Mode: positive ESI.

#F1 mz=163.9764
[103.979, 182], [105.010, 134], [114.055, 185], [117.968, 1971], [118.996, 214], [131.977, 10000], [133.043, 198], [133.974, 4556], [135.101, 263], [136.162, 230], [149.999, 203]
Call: Likely inorganic or metal-containing ion. Confidence 0.65. Observed at 1036 s.

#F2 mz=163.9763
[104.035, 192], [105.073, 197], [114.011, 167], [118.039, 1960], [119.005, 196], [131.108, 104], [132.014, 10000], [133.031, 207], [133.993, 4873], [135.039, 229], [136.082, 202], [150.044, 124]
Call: Likely inorganic or metal-containing ion. This scan alone may not settle the call. Confidence 0.74. Observed at 1038 s.

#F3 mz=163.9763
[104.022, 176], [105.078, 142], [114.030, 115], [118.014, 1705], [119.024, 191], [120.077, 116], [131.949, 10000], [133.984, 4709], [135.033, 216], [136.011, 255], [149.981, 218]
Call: Likely inorganic or metal-containing ion. This scan alone may not settle the call. Confidence 0.68. Observed at 1039 s.

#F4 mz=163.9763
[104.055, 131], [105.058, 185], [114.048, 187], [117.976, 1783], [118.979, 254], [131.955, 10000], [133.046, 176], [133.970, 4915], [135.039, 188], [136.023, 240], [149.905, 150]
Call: Likely inorganic or metal-containing ion. This scan alone may not settle the call. Confidence 0.77. Observed at 1040 s.

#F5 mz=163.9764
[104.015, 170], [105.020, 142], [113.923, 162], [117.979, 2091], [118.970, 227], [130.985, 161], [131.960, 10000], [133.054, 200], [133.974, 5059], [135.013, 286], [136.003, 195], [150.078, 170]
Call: Likely inorganic or metal-containing ion. This scan alone may not settle the call. Confidence 0.74. Observed at 1041 s.

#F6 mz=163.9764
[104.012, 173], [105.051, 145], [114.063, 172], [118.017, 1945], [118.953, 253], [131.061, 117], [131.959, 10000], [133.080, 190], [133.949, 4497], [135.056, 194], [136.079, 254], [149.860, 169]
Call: Likely inorganic or metal-containing ion. This scan alone may not settle the call. Confidence 0.52. Observed at 1042 s.

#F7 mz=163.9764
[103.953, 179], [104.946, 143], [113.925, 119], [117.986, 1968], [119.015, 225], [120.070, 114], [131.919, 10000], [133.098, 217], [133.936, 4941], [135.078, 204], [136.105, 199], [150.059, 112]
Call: Likely inorganic or metal-containing ion. Confidence 0.80. Observed at 1043 s.

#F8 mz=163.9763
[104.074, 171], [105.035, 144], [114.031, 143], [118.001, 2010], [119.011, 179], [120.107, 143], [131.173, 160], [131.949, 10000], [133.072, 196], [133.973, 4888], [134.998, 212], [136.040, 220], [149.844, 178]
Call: Likely inorganic or metal-containing ion. This scan alone may not settle the call. Confidence 0.70. Observed at 1044 s.

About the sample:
Organism: Homo sapiens
Acquired on: LTQ Orbitrap Velos (Thermo Scientific)
Material: maternal plasma
Project: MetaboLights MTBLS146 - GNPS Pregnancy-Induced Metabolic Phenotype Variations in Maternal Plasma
Keywords: Homo sapiens
